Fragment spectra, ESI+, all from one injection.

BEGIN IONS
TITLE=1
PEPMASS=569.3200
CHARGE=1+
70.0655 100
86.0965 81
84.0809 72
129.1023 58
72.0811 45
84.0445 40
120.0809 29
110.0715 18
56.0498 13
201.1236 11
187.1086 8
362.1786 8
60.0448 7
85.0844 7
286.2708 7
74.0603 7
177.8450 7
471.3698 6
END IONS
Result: By mass alone: 129.1023 C6H13N2O+, 120.0809 C8H10N+, 110.0715 C5H8N3+, 86.0965 C5H12N+, 84.0809 C5H10N+, 84.0445 C4H6NO+, 74.0603 C3H8NO+, 72.0811 C4H10N+, 70.0655 C4H8N+, 60.0448 C2H6NO+, 56.0498 C3H6N+. Observed at 3.5 min.

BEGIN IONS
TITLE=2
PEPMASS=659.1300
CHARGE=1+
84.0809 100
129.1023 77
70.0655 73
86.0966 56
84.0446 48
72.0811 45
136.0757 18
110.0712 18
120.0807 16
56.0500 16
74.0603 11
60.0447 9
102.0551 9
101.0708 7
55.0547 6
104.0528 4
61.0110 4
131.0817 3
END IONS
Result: By mass alone: 136.0757 C8H10NO+, 129.1023 C6H13N2O+, 120.0807 C8H10N+, 110.0712 C5H8N3+, 102.0551 C4H8NO2+, 101.0708 C4H9N2O+, 86.0966 C5H12N+, 84.0809 C5H10N+, 84.0446 C4H6NO+, 74.0603 C3H8NO+, 72.0811 C4H10N+, 70.0655 C4H8N+, 60.0447 C2H6NO+, 56.0500 C3H6N+, 55.0547 C4H7+. Observed at 3.5 min.

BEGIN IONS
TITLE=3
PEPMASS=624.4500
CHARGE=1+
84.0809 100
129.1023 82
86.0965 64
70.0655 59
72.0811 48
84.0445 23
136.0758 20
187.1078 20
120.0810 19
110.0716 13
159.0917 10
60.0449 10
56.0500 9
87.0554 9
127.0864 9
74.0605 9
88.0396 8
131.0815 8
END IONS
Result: By mass alone: 159.0917 C10H11N2+, 136.0758 C8H10NO+, 131.0815 C5H11N2O2+, 129.1023 C6H13N2O+, 120.0810 C8H10N+, 88.0396 C3H6NO2+, 87.0554 C3H7N2O+, 86.0965 C5H12N+, 84.0809 C5H10N+, 84.0445 C4H6NO+, 74.0605 C3H8NO+, 72.0811 C4H10N+, 70.0655 C4H8N+, 60.0449 C2H6NO+, 56.0500 C3H6N+. Observed at 3.6 min.

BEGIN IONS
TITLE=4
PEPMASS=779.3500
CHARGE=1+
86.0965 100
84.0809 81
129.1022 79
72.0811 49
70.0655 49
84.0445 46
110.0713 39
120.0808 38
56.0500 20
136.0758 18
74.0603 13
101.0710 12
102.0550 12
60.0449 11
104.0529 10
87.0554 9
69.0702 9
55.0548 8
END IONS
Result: By mass alone: 136.0758 C8H10NO+, 129.1022 C6H13N2O+, 120.0808 C8H10N+, 110.0713 C5H8N3+, 102.0550 C4H8NO2+, 101.0710 C4H9N2O+, 87.0554 C3H7N2O+, 86.0965 C5H12N+, 84.0809 C5H10N+, 84.0445 C4H6NO+, 74.0603 C3H8NO+, 72.0811 C4H10N+, 70.0655 C4H8N+, 69.0702 C5H9+, 60.0449 C2H6NO+, 56.0500 C3H6N+, 55.0548 C4H7+. Observed at 3.9 min.

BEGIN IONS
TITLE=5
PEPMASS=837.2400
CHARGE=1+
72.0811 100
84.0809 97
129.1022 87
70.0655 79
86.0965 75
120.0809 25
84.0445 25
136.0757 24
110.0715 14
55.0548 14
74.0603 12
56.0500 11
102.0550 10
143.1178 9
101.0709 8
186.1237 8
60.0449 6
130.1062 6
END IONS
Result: By mass alone: 143.1178 C7H15N2O+, 136.0757 C8H10NO+, 129.1022 C6H13N2O+, 120.0809 C8H10N+, 110.0715 C5H8N3+, 102.0550 C4H8NO2+, 101.0709 C4H9N2O+, 86.0965 C5H12N+, 84.0809 C5H10N+, 84.0445 C4H6NO+, 74.0603 C3H8NO+, 72.0811 C4H10N+, 70.0655 C4H8N+, 60.0449 C2H6NO+, 56.0500 C3H6N+, 55.0548 C4H7+. Observed at 3.9 min.

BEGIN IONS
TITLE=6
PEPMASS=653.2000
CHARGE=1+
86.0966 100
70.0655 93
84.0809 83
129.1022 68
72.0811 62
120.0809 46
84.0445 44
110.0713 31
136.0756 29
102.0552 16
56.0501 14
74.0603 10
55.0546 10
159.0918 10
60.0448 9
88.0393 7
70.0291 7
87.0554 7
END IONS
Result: By mass alone: 159.0918 C10H11N2+, 129.1022 C6H13N2O+, 120.0809 C8H10N+, 110.0713 C5H8N3+, 102.0552 C4H8NO2+, 88.0393 C3H6NO2+, 87.0554 C3H7N2O+, 86.0966 C5H12N+, 84.0809 C5H10N+, 84.0445 C4H6NO+, 74.0603 C3H8NO+, 72.0811 C4H10N+, 70.0655 C4H8N+, 70.0291 C3H4NO+, 60.0448 C2H6NO+, 56.0501 C3H6N+, 55.0546 C4H7+. Formula candidates: C20H37N4O20+, score 0.10. Observed at 4.0 min.

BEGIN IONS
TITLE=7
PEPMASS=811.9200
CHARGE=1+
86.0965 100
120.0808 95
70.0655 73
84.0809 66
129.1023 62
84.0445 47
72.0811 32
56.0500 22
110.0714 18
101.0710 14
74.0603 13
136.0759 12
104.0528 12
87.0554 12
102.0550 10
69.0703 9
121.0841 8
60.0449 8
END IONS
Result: By mass alone: 136.0759 C8H10NO+, 129.1023 C6H13N2O+, 120.0808 C8H10N+, 110.0714 C5H8N3+, 102.0550 C4H8NO2+, 101.0710 C4H9N2O+, 87.0554 C3H7N2O+, 86.0965 C5H12N+, 84.0809 C5H10N+, 84.0445 C4H6NO+, 74.0603 C3H8NO+, 72.0811 C4H10N+, 70.0655 C4H8N+, 69.0703 C5H9+, 60.0449 C2H6NO+, 56.0500 C3H6N+. Observed at 4.1 min.

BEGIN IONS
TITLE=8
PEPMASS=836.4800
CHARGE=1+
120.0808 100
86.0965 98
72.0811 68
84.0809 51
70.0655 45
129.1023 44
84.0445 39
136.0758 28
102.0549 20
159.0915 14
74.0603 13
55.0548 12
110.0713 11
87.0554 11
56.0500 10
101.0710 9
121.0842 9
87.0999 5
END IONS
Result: By mass alone: 159.0915 C10H11N2+, 136.0758 C8H10NO+, 129.1023 C6H13N2O+, 120.0808 C8H10N+, 110.0713 C5H8N3+, 102.0549 C4H8NO2+, 101.0710 C4H9N2O+, 87.0554 C3H7N2O+, 86.0965 C5H12N+, 84.0809 C5H10N+, 84.0445 C4H6NO+, 74.0603 C3H8NO+, 72.0811 C4H10N+, 70.0655 C4H8N+, 56.0500 C3H6N+, 55.0548 C4H7+. Observed at 4.3 min.

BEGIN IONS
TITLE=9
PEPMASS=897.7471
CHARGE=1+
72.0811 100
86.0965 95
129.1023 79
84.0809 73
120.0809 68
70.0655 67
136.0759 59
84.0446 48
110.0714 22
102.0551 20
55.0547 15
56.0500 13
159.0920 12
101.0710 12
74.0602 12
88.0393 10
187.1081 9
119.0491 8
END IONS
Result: By mass alone: 159.0920 C10H11N2+, 136.0759 C8H10NO+, 129.1023 C6H13N2O+, 120.0809 C8H10N+, 110.0714 C5H8N3+, 102.0551 C4H8NO2+, 101.0710 C4H9N2O+, 88.0393 C3H6NO2+, 86.0965 C5H12N+, 84.0809 C5H10N+, 84.0446 C4H6NO+, 74.0602 C3H8NO+, 72.0811 C4H10N+, 70.0655 C4H8N+, 56.0500 C3H6N+, 55.0547 C4H7+. Observed at 4.4 min.

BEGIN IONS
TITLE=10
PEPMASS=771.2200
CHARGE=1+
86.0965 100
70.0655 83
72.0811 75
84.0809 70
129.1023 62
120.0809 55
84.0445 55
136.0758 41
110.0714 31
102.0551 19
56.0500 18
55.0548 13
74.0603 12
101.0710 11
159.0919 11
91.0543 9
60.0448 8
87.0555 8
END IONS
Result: By mass alone: 159.0919 C10H11N2+, 136.0758 C8H10NO+, 129.1023 C6H13N2O+, 120.0809 C8H10N+, 110.0714 C5H8N3+, 102.0551 C4H8NO2+, 101.0710 C4H9N2O+, 91.0543 C7H7+, 87.0555 C3H7N2O+, 86.0965 C5H12N+, 84.0809 C5H10N+, 84.0445 C4H6NO+, 74.0603 C3H8NO+, 72.0811 C4H10N+, 70.0655 C4H8N+, 60.0448 C2H6NO+, 56.0500 C3H6N+, 55.0548 C4H7+. Observed at 4.5 min.

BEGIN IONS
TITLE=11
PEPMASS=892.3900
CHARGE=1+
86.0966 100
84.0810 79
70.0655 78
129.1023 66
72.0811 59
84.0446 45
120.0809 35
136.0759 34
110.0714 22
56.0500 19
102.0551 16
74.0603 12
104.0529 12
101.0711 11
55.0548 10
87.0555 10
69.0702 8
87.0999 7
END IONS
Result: By mass alone: 136.0759 C8H10NO+, 129.1023 C6H13N2O+, 120.0809 C8H10N+, 110.0714 C5H8N3+, 102.0551 C4H8NO2+, 101.0711 C4H9N2O+, 87.0555 C3H7N2O+, 86.0966 C5H12N+, 84.0810 C5H10N+, 84.0446 C4H6NO+, 74.0603 C3H8NO+, 72.0811 C4H10N+, 70.0655 C4H8N+, 69.0702 C5H9+, 56.0500 C3H6N+, 55.0548 C4H7+. Observed at 4.5 min.

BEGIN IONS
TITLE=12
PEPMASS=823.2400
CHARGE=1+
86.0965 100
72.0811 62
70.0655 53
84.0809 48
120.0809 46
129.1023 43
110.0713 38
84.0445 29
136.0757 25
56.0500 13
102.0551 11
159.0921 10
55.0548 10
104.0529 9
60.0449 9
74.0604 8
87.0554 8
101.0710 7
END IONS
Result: By mass alone: 159.0921 C10H11N2+, 136.0757 C8H10NO+, 129.1023 C6H13N2O+, 120.0809 C8H10N+, 110.0713 C5H8N3+, 102.0551 C4H8NO2+, 101.0710 C4H9N2O+, 87.0554 C3H7N2O+, 86.0965 C5H12N+, 84.0809 C5H10N+, 84.0445 C4H6NO+, 74.0604 C3H8NO+, 72.0811 C4H10N+, 70.0655 C4H8N+, 60.0449 C2H6NO+, 56.0500 C3H6N+, 55.0548 C4H7+. Observed at 4.7 min.

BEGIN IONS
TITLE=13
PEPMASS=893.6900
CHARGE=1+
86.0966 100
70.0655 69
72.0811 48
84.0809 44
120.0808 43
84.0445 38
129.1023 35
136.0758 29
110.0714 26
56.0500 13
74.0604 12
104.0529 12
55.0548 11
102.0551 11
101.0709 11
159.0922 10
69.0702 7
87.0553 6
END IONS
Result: By mass alone: 159.0922 C10H11N2+, 136.0758 C8H10NO+, 129.1023 C6H13N2O+, 120.0808 C8H10N+, 110.0714 C5H8N3+, 102.0551 C4H8NO2+, 101.0709 C4H9N2O+, 87.0553 C3H7N2O+, 86.0966 C5H12N+, 84.0809 C5H10N+, 84.0445 C4H6NO+, 74.0604 C3H8NO+, 72.0811 C4H10N+, 70.0655 C4H8N+, 69.0702 C5H9+, 56.0500 C3H6N+, 55.0548 C4H7+. Observed at 5.5 min.

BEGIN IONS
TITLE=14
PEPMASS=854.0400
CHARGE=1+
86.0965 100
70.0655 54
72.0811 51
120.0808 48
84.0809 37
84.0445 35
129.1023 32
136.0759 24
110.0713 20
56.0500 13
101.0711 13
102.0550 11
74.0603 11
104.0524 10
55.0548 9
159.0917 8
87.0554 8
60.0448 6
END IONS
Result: By mass alone: 159.0917 C10H11N2+, 136.0759 C8H10NO+, 129.1023 C6H13N2O+, 120.0808 C8H10N+, 110.0713 C5H8N3+, 102.0550 C4H8NO2+, 101.0711 C4H9N2O+, 87.0554 C3H7N2O+, 86.0965 C5H12N+, 84.0809 C5H10N+, 84.0445 C4H6NO+, 74.0603 C3H8NO+, 72.0811 C4H10N+, 70.0655 C4H8N+, 60.0448 C2H6NO+, 56.0500 C3H6N+, 55.0548 C4H7+. Observed at 5.6 min.

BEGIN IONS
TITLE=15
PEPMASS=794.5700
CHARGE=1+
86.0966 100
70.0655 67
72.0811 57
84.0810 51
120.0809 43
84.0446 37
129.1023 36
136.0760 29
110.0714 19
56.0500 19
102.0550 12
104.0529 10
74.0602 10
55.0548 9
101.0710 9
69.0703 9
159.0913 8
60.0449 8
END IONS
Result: By mass alone: 159.0913 C10H11N2+, 136.0760 C8H10NO+, 129.1023 C6H13N2O+, 120.0809 C8H10N+, 110.0714 C5H8N3+, 102.0550 C4H8NO2+, 101.0710 C4H9N2O+, 86.0966 C5H12N+, 84.0810 C5H10N+, 84.0446 C4H6NO+, 74.0602 C3H8NO+, 72.0811 C4H10N+, 70.0655 C4H8N+, 69.0703 C5H9+, 60.0449 C2H6NO+, 56.0500 C3H6N+, 55.0548 C4H7+. Observed at 5.6 min.

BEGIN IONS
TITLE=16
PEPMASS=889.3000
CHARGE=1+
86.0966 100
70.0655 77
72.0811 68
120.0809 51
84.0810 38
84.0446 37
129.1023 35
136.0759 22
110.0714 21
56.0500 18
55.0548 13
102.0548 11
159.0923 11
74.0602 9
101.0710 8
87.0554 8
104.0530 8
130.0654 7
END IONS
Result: By mass alone: 159.0923 C10H11N2+, 136.0759 C8H10NO+, 130.0654 C9H8N+, 129.1023 C6H13N2O+, 120.0809 C8H10N+, 110.0714 C5H8N3+, 102.0548 C4H8NO2+, 101.0710 C4H9N2O+, 87.0554 C3H7N2O+, 86.0966 C5H12N+, 84.0810 C5H10N+, 84.0446 C4H6NO+, 74.0602 C3H8NO+, 72.0811 C4H10N+, 70.0655 C4H8N+, 56.0500 C3H6N+, 55.0548 C4H7+. Observed at 5.6 min.

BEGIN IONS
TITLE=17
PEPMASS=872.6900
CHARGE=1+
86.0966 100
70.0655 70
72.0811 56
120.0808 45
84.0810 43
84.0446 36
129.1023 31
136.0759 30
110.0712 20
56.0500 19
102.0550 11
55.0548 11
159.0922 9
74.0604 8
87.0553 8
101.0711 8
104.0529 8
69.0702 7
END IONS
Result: By mass alone: 159.0922 C10H11N2+, 136.0759 C8H10NO+, 129.1023 C6H13N2O+, 120.0808 C8H10N+, 110.0712 C5H8N3+, 102.0550 C4H8NO2+, 101.0711 C4H9N2O+, 87.0553 C3H7N2O+, 86.0966 C5H12N+, 84.0810 C5H10N+, 84.0446 C4H6NO+, 74.0604 C3H8NO+, 72.0811 C4H10N+, 70.0655 C4H8N+, 69.0702 C5H9+, 56.0500 C3H6N+, 55.0548 C4H7+. Observed at 5.6 min.

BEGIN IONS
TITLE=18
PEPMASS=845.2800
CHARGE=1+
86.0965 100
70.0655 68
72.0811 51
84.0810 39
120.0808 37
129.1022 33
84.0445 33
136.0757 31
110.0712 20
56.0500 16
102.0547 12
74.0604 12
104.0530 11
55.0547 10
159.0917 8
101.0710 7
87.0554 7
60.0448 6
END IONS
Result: By mass alone: 159.0917 C10H11N2+, 136.0757 C8H10NO+, 129.1022 C6H13N2O+, 120.0808 C8H10N+, 110.0712 C5H8N3+, 102.0547 C4H8NO2+, 101.0710 C4H9N2O+, 87.0554 C3H7N2O+, 86.0965 C5H12N+, 84.0810 C5H10N+, 84.0445 C4H6NO+, 74.0604 C3H8NO+, 72.0811 C4H10N+, 70.0655 C4H8N+, 60.0448 C2H6NO+, 56.0500 C3H6N+, 55.0547 C4H7+. Observed at 5.6 min.

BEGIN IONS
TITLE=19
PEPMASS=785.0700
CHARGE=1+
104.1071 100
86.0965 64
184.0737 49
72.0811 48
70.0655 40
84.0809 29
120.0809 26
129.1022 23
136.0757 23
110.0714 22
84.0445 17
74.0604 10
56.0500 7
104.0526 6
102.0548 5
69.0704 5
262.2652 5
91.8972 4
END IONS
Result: By mass alone: 136.0757 C8H10NO+, 129.1022 C6H13N2O+, 120.0809 C8H10N+, 110.0714 C5H8N3+, 104.1071 C5H14NO+, 102.0548 C4H8NO2+, 86.0965 C5H12N+, 84.0809 C5H10N+, 84.0445 C4H6NO+, 74.0604 C3H8NO+, 72.0811 C4H10N+, 70.0655 C4H8N+, 56.0500 C3H6N+. Observed at 6.2 min.

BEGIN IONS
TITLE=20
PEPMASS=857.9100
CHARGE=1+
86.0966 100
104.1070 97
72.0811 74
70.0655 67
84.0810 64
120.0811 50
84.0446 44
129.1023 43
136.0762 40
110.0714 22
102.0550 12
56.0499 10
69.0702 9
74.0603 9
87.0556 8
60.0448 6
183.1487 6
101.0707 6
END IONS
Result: By mass alone: 136.0762 C8H10NO+, 129.1023 C6H13N2O+, 120.0811 C8H10N+, 110.0714 C5H8N3+, 104.1070 C5H14NO+, 102.0550 C4H8NO2+, 101.0707 C4H9N2O+, 87.0556 C3H7N2O+, 86.0966 C5H12N+, 84.0810 C5H10N+, 84.0446 C4H6NO+, 74.0603 C3H8NO+, 72.0811 C4H10N+, 70.0655 C4H8N+, 69.0702 C5H9+, 60.0448 C2H6NO+, 56.0499 C3H6N+. Observed at 6.2 min.

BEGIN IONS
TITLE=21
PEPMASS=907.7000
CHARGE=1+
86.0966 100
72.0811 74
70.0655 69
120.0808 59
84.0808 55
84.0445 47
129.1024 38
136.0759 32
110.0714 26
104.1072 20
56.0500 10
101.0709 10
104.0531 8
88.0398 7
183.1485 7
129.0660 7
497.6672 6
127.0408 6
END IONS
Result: By mass alone: 136.0759 C8H10NO+, 129.1024 C6H13N2O+, 129.0660 C5H9N2O2+, 120.0808 C8H10N+, 110.0714 C5H8N3+, 104.1072 C5H14NO+, 101.0709 C4H9N2O+, 88.0398 C3H6NO2+, 86.0966 C5H12N+, 84.0808 C5H10N+, 84.0445 C4H6NO+, 72.0811 C4H10N+, 70.0655 C4H8N+, 56.0500 C3H6N+. Observed at 6.4 min.

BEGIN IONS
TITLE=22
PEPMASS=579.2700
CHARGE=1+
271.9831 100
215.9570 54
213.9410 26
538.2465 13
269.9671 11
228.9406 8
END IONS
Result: Ion formula probably C28H45NaO9P+. This ion alone may not settle the call. Observed at 6.8 min.

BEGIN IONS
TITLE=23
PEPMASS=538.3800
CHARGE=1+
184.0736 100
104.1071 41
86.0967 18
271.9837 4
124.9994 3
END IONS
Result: By mass alone: 104.1071 C5H14NO+, 86.0967 C5H12N+. Observed at 7.1 min.

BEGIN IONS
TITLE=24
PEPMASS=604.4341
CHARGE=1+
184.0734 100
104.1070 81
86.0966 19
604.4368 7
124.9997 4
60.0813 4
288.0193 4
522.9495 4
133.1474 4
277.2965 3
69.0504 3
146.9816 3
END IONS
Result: A weak lead: LPC 24:2, C32H62NO7P, [M+H]+. Observed at 7.8 min.
Annotated peaks: 604.4368 = C32H63NO7P+ (precursor); 184.0734 = C5H15NO4P+; 124.9997 = C2H6O4P+; 104.1070 = C5H14NO+; 86.0966 = C5H12N+

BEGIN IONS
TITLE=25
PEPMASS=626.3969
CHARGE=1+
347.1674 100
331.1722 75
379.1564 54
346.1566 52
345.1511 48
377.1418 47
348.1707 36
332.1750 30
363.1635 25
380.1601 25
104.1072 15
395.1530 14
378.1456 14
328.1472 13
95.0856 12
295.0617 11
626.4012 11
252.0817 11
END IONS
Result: By mass alone: 104.1072 C5H14NO+, 95.0856 C7H11+. Observed at 7.9 min.

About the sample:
Organism: Mus musculus
Mass spectrometer: Q Exactive
Method: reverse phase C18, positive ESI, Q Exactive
Extract: methanol-water (1:1)
Material: jejunum
Title: ABX 3D Mouse Plates 1-16
